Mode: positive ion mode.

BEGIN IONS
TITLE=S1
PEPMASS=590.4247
89.0620 14
121.0666 5
133.0846 26
149.0946 8
165.0927 11
177.1124 15
191.1015 5
221.1358 10
235.1362 7
247.2065 13 C17H27O+
273.2159 6
291.2290 40
335.2561 21
415.2292 6
427.3278 6
441.3157 7
447.2537 25
530.3177 9
531.2402 19
573.3975 213 C31H57O9+ (NH3 lost)
590.4233 999 precursor
END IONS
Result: Tentatively CCCCCCCCCc1ccc(OCCOCCOCCOCCOCCOCCOCCOCCO)cc1 (C31H56O9, [M+NH4]+). A better scan would help confirm this. tR 1.4 min.
Ranked candidates for C31H56O9 [M+NH4]+: CCCCCCCCCc1ccc(OCCOCCOCCOCCOCCOCCOCCOCCO)cc1 0.56; CCCCC(CCCC)c1ccc(OCCOCCOCCOCCOCCOCCOCCOCCO)cc1 0.03; other 0.41

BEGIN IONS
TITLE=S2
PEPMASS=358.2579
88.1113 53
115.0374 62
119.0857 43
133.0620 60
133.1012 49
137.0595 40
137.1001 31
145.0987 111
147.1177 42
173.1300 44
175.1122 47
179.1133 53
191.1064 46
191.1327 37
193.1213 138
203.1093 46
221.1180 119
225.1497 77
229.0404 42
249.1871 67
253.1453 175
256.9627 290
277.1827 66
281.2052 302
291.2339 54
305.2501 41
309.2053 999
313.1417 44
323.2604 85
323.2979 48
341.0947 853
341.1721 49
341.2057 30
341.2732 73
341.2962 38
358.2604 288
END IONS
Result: Tentative composition C19H36NO5+. This spectrum alone may not be enough to confirm it. Some main peaks are unassigned, so the spectrum may be mixed. tR 1.4 min.

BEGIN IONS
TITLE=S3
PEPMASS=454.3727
89.0600 59 C4H9O2+
133.0852 73 C6H13O3+
177.1131 56 C8H17O4+
221.1364 8
239.1487 20 C10H23O6+
265.1603 9
283.1755 364 C12H27O7+
283.2143 8
313.2584 40
339.2826 15
395.2708 20
413.2673 25
419.2609 14
437.3471 308 C23H49O7+ (NH3 lost)
454.3704 999 precursor
END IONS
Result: Tentatively CCCCCCCCCCCOCCOCCOCCOCCOCCOCCO or a related isomer (C23H48O7, [M+NH4]+). Class: Organooxygen compounds. tR 1.4 min.
Ranked candidates for C23H48O7 [M+NH4]+: CCCCCCCCCCCOCCOCCOCCOCCOCCOCCO 0.39; CCCCCCCCCC(C)OCCOCCOCCOCCOCCOCCO (in silico) 0.03; other 0.58

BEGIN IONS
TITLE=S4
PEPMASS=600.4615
59.0617 9
89.0604 19 C4H9O2+
133.0844 45
177.1119 27 C8H17O4+
221.1380 13 C10H21O5+
327.2016 6
343.1985 8
415.2522 207 C18H39O10+
479.1868 84
503.1871 7
518.3196 5
540.2404 42
542.3208 21
583.3642 5
583.4408 23 C30H63O10+ (NH3 lost)
600.4647 999 precursor
END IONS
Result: Tentatively Polidocanol, CCCCCCCCCCCCOCCOCCOCCOCCOCCOCCOCCOCCOCCO or a related isomer (C30H62O10, [M+NH4]+). Class: Organooxygen compounds. tR 1.4 min.
Ranked candidates for C30H62O10 [M+NH4]+: Polidocanol, CCCCCCCCCCCCOCCOCCOCCOCCOCCOCCOCCOCCOCCO 0.58; CCCCCCCCCCC(C)OCCOCCOCCOCCOCCOCCOCCOCCOCCO (in silico) 0.05; other 0.37

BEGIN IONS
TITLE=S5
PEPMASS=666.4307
88.1114 17 C5H14N+
184.0733 109 C5H15NO4P+
488.1935 7
551.5079 19
562.2039 14
605.1234 10
649.3981 6
666.4305 999 precursor
END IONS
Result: Tentative composition C33H65NO10P+. tR 1.4 min.

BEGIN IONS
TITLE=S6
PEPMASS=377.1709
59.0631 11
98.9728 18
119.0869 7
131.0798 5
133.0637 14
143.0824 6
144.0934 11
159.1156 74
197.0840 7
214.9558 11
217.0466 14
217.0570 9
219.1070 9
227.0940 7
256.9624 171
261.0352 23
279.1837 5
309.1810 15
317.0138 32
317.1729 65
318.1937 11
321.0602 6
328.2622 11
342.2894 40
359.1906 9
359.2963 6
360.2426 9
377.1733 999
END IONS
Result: Tentative composition C22H26NaO4+. This ion alone may not settle the call. tR 1.5 min.

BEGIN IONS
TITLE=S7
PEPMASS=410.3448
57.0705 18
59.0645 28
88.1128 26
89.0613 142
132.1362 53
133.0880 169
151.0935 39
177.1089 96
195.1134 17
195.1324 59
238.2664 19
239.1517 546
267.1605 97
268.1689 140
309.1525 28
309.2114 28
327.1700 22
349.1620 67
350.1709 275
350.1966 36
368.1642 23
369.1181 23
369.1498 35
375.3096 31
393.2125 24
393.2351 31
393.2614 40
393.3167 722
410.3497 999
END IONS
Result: Composition C21H48NO6+; not identified further. A better scan would help confirm this. tR 1.5 min.

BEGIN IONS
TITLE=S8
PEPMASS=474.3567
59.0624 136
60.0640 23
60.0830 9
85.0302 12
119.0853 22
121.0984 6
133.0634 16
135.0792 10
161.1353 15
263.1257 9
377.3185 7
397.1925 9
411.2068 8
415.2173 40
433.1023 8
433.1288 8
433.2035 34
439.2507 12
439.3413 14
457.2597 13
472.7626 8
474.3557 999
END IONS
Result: Tentative composition C29H48NO4+. A better scan would help confirm this. tR 1.5 min.

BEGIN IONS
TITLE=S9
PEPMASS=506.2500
105.0709 146 C8H9+
119.0480 32
249.1118 105 C14H17O4+
365.2686 773
369.1684 142 C22H25O5+
383.1541 42
489.2267 999 C30H33O6+ (NH3 lost)
END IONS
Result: Tentative composition C30H36NO6+. tR 1.5 min.

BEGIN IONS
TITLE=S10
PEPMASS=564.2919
119.0854 230 C9H11+
133.0640 43 C9H9O+
279.1219 66 C15H19O5+
413.1959 99 C24H29O6+
547.2644 999 C33H39O7+ (NH3 lost)
564.2971 430 precursor
END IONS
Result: Tentative composition C33H42NO7+. tR 1.5 min.

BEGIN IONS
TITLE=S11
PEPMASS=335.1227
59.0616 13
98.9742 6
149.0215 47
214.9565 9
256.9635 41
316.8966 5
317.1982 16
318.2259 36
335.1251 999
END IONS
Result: Tentative composition C19H20NaO4+. This ion alone may not settle the call. tR 1.5 min.

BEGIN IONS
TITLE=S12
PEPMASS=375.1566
59.0627 35
97.0807 14
119.0887 20
129.0717 73
129.0949 12
130.0943 12
133.0835 19
141.0701 80 C11H9+
142.0765 244 C11H10+•
145.0932 13
157.0992 370
170.1029 21
173.0562 468 C9H10NaO2+
225.0912 235 C15H13O2+
256.9642 61
274.1741 27
282.6974 18
294.2138 25
330.2182 13
358.1288 21
375.1575 999 precursor
END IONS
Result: Likely formula C22H24O4 ([M+Na]+, ion C22H24NaO4+). tR 1.5 min.

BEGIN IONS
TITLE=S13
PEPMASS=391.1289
71.0856 32
113.1323 26
149.0220 999 C8H5O3+
167.0335 170 C8H7O4+
261.1502 29
279.1598 120
350.1792 44
356.2484 27
391.1306 221
END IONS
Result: [M+Na]+ of C20H20N2O5, probably COCN1C(=O)N(COC)C(=O)C(c2ccccc2)(c2ccccc2)C1=O. A better scan would help confirm this. tR 1.5 min.
Ranked candidates for C20H20N2O5 [M+Na]+: COCN1C(=O)N(COC)C(=O)C(c2ccccc2)(c2ccccc2)C1=O 0.77; other 0.23

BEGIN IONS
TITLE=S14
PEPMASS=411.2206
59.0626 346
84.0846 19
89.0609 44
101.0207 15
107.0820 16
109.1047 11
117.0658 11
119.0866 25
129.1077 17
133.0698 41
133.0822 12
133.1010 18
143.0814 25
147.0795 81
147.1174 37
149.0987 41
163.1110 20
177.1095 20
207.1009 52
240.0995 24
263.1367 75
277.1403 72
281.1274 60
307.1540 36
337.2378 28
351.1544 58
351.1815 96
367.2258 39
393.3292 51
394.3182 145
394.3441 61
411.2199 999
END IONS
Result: By mass alone: 147.1174 C11H15+, 133.1010 C10H13+. tR 1.5 min.

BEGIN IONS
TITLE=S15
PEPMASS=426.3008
59.0635 37
60.0816 37
74.0989 46
85.0311 195
86.0378 33
88.1122 999 C5H14N+
134.0650 41
171.1151 218
267.1664 97
311.2662 21
318.1919 64
325.1277 21
366.2554 91
367.1839 69
367.2050 34
377.2287 23
385.2299 94
391.2620 94 C27H35O2+ (H2O + NH3 lost)
391.3154 106
409.3352 193
409.3635 72
426.2971 624 precursor
END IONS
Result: Composition C27H40NO3+; not identified further. A better scan would help confirm this. tR 1.5 min.

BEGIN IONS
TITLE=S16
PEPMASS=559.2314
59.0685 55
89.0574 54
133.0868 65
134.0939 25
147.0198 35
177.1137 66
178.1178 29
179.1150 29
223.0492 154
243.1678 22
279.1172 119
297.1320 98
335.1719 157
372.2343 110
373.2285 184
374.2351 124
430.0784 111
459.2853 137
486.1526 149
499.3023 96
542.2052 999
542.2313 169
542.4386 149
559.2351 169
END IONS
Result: Tentative formulas, best first: C25H39N2O10S+ 0.42; C32H32N4NaO4+ 0.14. Losses from the precursor: NH3 to 542.2052. tR 1.5 min.

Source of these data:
Organism or sample type: Mus musculus
Run details: material: sciatic nerve; treatment: high-fat diet; strain: C57BL/6; time: 16 weeks of age
Title: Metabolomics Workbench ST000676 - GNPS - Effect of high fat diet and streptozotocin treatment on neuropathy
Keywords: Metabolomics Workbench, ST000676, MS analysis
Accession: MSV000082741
